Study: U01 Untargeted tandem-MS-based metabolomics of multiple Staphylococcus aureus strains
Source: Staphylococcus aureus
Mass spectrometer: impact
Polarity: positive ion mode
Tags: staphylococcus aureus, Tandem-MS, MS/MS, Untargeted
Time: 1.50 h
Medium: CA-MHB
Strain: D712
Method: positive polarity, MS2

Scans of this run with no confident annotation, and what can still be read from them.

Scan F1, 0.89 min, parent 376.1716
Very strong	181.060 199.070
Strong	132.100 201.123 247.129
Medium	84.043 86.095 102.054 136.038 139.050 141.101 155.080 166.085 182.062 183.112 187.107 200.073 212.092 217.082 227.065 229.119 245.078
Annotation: Tentatively Glu-Asp-Leu, CC(C)CC(NC(=O)C(CC(=O)O)NC(=O)C(N)CCC(=O)O)C(=O)O or a related isomer (C15H25N3O8, [M+H]+). Class: Polypeptides.
Candidates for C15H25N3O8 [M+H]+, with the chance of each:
  0.18 Glu-Asp-Leu, CC(C)CC(NC(=O)C(CC(=O)O)NC(=O)C(N)CCC(=O)O)C(=O)O
  0.08 Glu-Asp-Ile, CCC(C)C(NC(=O)C(CC(=O)O)NC(=O)C(N)CCC(=O)O)C(=O)O
  0.74 other
Peak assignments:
  86.095 = C5H12N+
  102.054 = C4H8NO2+
  132.100 = C6H14NO2+
  136.038 = C7H6NO2+
  139.050 = C6H7N2O2+
  141.101 = C7H13N2O+
  155.080 = C7H11N2O2+
  166.085 = C9H12NO2+
  181.060 = C8H9N2O3+ (C7H17NO5 lost)
  183.112 = C9H15N2O2+ (C6H11NO6 lost)
  187.107 = C8H15N2O3+ (C7H11NO5 lost)
  199.070 = C8H11N2O4+ (C7H15NO4 lost)
  201.123 = C9H17N2O3+ (C6H9NO5 lost)
  212.092 = C10H14NO4+ (C5H12N2O4 lost)
  217.082 = C8H13N2O5+ (C7H13NO3 lost)
  227.065 = C9H11N2O5+ (C6H15NO3 lost)
  229.119 = C10H17N2O4+ (C5H9NO4 lost)
  247.129 = C10H19N2O5+ (C5H7NO3 lost)

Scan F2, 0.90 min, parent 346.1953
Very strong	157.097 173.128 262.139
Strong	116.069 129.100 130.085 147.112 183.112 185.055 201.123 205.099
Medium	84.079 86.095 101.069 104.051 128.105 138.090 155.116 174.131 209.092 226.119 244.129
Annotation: Likely formula C15H27N3O6 ([M+H]+, ion C15H28N3O6+). A better scan would help confirm this.
Candidates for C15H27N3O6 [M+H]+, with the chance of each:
  0.34 Glu-Val-Val, CC(C)C(NC(=O)C(NC(=O)C(N)CCC(=O)O)C(C)C)C(=O)O
  0.66 other
Peak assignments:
  84.079 = C5H10N+
  86.095 = C5H12N+
  101.069 = C4H9N2O+
  116.069 = C5H10NO2+
  129.100 = C6H13N2O+
  130.085 = C6H12NO2+
  138.090 = C8H12NO+
  147.112 = C6H15N2O2+ (C9H13NO4 lost)
  155.116 = C8H15N2O+ (C7H13NO5 lost)
  157.097 = C7H13N2O2+ (C8H15NO4 lost)
  173.128 = C8H17N2O2+ (C7H11NO4 lost)
  183.112 = C9H15N2O2+ (C6H13NO4 lost)
  185.055 = C7H9N2O4+ (C8H19NO2 lost)
  201.123 = C9H17N2O3+ (C6H11NO3 lost)
  244.129 = C10H18N3O4+ (C5H10O2 lost)
  262.139 = C10H20N3O5+ (C5H8O lost)

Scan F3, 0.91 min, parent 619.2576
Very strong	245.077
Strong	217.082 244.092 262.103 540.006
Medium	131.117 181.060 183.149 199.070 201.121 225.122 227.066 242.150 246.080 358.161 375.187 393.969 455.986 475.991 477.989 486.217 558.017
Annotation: Likely formula C24H38N6O13 ([M+H]+, ion C24H39N6O13+).
Peak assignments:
  131.117 = C6H15N2O+
  181.060 = C8H9N2O3+
  183.149 = C10H19N2O+
  225.122 = C11H17N2O3+
  242.150 = C11H20N3O3+
  244.092 = C9H14N3O5+
  262.103 = C9H16N3O6+

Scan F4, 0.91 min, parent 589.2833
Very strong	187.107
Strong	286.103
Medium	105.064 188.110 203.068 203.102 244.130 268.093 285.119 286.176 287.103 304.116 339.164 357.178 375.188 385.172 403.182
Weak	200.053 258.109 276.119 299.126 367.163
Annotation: Best ion formula, uncertain: C24H41N6O11+.
Peak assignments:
  105.064 = C3H9N2O2+
  187.107 = C8H15N2O3+
  200.053 = C8H10NO5+
  285.119 = C11H17N4O5+
  357.178 = C15H25N4O6+

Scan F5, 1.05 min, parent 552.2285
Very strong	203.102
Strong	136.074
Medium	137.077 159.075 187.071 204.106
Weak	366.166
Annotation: Tentatively CC(NC(=O)C(N)CC(=O)O)C(=O)NC(Cc1ccc(O)cc1)C(=O)N1CCCC1C(=O)NC(CO)C(=O)O or a related isomer (C24H33N5O10, [M+H]+). Class: Polypeptides.
Candidates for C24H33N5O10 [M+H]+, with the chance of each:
  0.55 CC(NC(=O)C(N)CC(=O)O)C(=O)NC(Cc1ccc(O)cc1)C(=O)N1CCCC1C(=O)NC(CO)C(=O)O
  0.45 other
Peak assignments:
  136.074 = C8H10NO+
  159.075 = C6H11N2O3+
  187.071 = C7H11N2O4+
  203.102 = C8H15N2O4+

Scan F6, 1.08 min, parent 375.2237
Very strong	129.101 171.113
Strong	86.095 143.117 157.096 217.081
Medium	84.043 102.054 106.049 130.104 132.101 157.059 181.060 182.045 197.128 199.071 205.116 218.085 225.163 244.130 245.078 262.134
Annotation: Likely formula C16H30N4O6 ([M+H]+, ion C16H31N4O6+). A better scan would help confirm this.
Peak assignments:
  84.043 = C4H6NO+
  102.054 = C4H8NO2+
  106.049 = C3H8NO3+
  129.101 = C6H13N2O+
  132.101 = C6H14NO2+
  143.117 = C7H15N2O+
  157.059 = C6H9N2O3+
  157.096 = C7H13N2O2+
  171.113 = C8H15N2O2+
  181.060 = C8H9N2O3+ (C8H22N2O3 lost)
  182.045 = C8H8NO4+ (C8H23N3O2 lost)
  197.128 = C10H17N2O2+ (C6H14N2O4 lost)
  199.071 = C8H11N2O4+ (C8H20N2O2 lost)
  205.116 = C8H17N2O4+ (C8H14N2O2 lost)
  217.081 = C8H13N2O5+ (C8H18N2O lost)

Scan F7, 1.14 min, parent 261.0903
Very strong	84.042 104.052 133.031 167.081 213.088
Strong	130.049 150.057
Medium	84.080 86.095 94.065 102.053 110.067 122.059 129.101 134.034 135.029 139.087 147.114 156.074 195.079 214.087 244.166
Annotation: Likely formula C10H16N2O4S ([M+H]+, ion C10H17N2O4S+). Class: Carboxylic acids and derivatives.
Candidates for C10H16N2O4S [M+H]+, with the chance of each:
  0.37 PyroGlu-Met, CSCCC(NC(=O)C1CCC(=O)N1)C(=O)O
  0.63 other
Peak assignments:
  84.080 = C5H10N+ (C5H7NO4S lost)
  86.095 = C5H12N+ (C5H5NO4S lost)
  94.065 = C6H8N+ (C4H9NO4S lost)
  104.052 = C4H10NS+ (C6H7NO4 lost)
  122.059 = C7H8NO+ (C3H9NO3S lost)
  129.101 = C6H13N2O+ (C4H4O3S lost)
  130.049 = C5H8NO3+ (C5H9NOS lost)
  133.031 = C5H9O2S+ (C5H8N2O2 lost)
  139.087 = C7H11N2O+ (C3H6O3S lost)
  150.057 = C5H12NO2S+ (C5H5NO2 lost)
  167.081 = C8H11N2O2+ (C2H6O2S lost)
  195.079 = C6H15N2O3S+ (C4H2O lost)

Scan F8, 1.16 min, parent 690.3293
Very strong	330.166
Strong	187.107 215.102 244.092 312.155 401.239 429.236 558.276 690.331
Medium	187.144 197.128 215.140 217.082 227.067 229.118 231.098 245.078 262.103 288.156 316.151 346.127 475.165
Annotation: Likely formula C28H47N7O13 ([M+H]+, ion C28H48N7O13+).
Peak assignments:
  187.107 = C8H15N2O3+
  187.144 = C9H19N2O2+
  197.128 = C10H17N2O2+
  215.140 = C10H19N2O3+
  475.165 = C18H27N4O11+
  558.276 = C24H40N5O10+ (C4H8N2O3 lost)
  690.331 = C28H48N7O13+ precursor

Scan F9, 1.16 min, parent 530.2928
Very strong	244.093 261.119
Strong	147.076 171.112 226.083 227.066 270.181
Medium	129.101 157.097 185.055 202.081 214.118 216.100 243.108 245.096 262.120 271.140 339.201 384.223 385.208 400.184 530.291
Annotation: Tentatively CCC(C)C(N)C(=O)NCC(=O)NC(C(=O)NC(CC(N)=O)C(=O)NC(CCC(N)=O)C(=O)O)C(C)C or a related isomer (C22H39N7O8, [M+H]+). Class: Polypeptides.
Candidates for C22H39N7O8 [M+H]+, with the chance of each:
  0.14 CCC(C)C(N)C(=O)NCC(=O)NC(C(=O)NC(CC(N)=O)C(=O)NC(CCC(N)=O)C(=O)O)C(C)C
  0.03 CC(C)CC(N)C(=O)NCC(=O)NC(C(=O)NC(CC(N)=O)C(=O)NC(CCC(N)=O)C(=O)O)C(C)C (in silico)
  0.83 other
Peak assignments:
  129.101 = C6H13N2O+
  147.076 = C5H11N2O3+
  157.097 = C7H13N2O2+
  171.112 = C8H15N2O2+
  214.118 = C9H16N3O3+
  261.119 = C9H17N4O5+
  270.181 = C13H24N3O3+
  384.223 = C17H30N5O5+ (C5H10N2O3 lost)
  385.208 = C17H29N4O6+ (C5H11N3O2 lost)
  530.291 = C22H40N7O8+ precursor

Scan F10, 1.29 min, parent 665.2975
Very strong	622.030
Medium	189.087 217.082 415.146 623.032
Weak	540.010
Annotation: Likely formula C26H44N6O14 ([M+H]+, ion C26H45N6O14+). Some main peaks are unassigned, so the spectrum may be mixed.

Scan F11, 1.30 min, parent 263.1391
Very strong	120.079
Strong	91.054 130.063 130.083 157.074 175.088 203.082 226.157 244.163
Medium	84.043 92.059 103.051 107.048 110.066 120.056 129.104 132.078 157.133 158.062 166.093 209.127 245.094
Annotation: Best ion formula, uncertain: C14H19N2O3+.
Peak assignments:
  84.043 = C4H6NO+ (C10H13NO2 lost)
  91.054 = C7H7+ (C7H12N2O3 lost)
  103.051 = C3H7N2O2+ (C11H12O lost)
  107.048 = C7H7O+ (C7H12N2O2 lost)
  203.082 = C11H11N2O2+ (C3H8O lost)
  209.127 = C11H17N2O2+ (C3H2O lost)

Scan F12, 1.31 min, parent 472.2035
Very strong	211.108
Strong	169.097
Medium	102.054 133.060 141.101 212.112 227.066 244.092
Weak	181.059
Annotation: Best ion formula, uncertain: C19H30N5O9+.
Peak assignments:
  102.054 = C4H8NO2+
  133.060 = C4H9N2O3+
  141.101 = C7H13N2O+
  169.097 = C8H13N2O2+
  181.059 = C8H9N2O3+
  211.108 = C10H15N2O3+
  227.066 = C9H11N2O5+
  244.092 = C9H14N3O5+

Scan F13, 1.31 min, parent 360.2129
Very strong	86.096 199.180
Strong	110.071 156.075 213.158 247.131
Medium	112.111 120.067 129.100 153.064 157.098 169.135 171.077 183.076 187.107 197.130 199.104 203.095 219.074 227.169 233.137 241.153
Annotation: Likely formula C16H29N3O6 ([M+H]+, ion C16H30N3O6+). A better scan would help confirm this.
Candidates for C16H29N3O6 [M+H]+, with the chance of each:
  0.04 Ile-Ile-Asp, CCC(C)C(N)C(=O)NC(C(=O)NC(CC(=O)O)C(=O)O)C(C)CC
  0.04 Ile-Leu-Asp, CCC(C)C(N)C(=O)NC(CC(C)C)C(=O)NC(CC(=O)O)C(=O)O
  0.04 Leu-Ile-Asp, CCC(C)C(NC(=O)C(N)CC(C)C)C(=O)NC(CC(=O)O)C(=O)O
  0.03 Leu-Leu-Asp, CC(C)CC(N)C(=O)NC(CC(C)C)C(=O)NC(CC(=O)O)C(=O)O
  0.85 other
Peak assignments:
  86.096 = C5H12N+
  110.071 = C5H8N3+
  112.111 = C7H14N+
  153.064 = C7H9N2O2+
  156.075 = C6H10N3O2+
  171.077 = C7H11N2O3+ (C9H19NO3 lost)
  183.076 = C8H11N2O3+ (C8H19NO3 lost)
  187.107 = C8H15N2O3+ (C8H15NO3 lost)
  197.130 = C15H17+ (CH13N3O6 lost)
  199.180 = C11H23N2O+ (C5H7NO5 lost)
  213.158 = C11H21N2O2+ (C5H9NO4 lost)
  233.137 = C11H21O5+ (C5H9N3O lost)
  241.153 = C12H21N2O3+ (C4H9NO3 lost)
  247.131 = C15H19O3+ (CH11N3O3 lost)

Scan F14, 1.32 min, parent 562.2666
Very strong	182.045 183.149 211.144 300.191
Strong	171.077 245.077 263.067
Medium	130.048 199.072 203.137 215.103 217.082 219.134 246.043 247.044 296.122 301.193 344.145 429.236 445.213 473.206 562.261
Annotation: Likely formula C23H39N5O11 ([M+H]+, ion C23H40N5O11+). A better scan would help confirm this.
Peak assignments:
  183.149 = C10H19N2O+
  203.137 = C9H19N2O3+
  211.144 = C11H19N2O2+
  215.103 = C9H15N2O4+
  217.082 = C8H13N2O5+
  219.134 = C9H19N2O4+
  245.077 = C9H13N2O6+
  246.043 = C5H12NO10+
  296.122 = C13H18N3O5+
  300.191 = C14H26N3O4+
  344.145 = C14H22N3O7+

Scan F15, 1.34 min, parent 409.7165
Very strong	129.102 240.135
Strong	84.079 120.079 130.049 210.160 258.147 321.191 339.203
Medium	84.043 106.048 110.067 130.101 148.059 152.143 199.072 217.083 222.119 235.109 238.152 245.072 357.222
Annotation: Low-mass fragments fit 152.143 C10H18N+, 130.049 C5H8NO3+, 84.079 C5H10N+. Possible markers: 84.079 (lysine or pipecolate immonium).
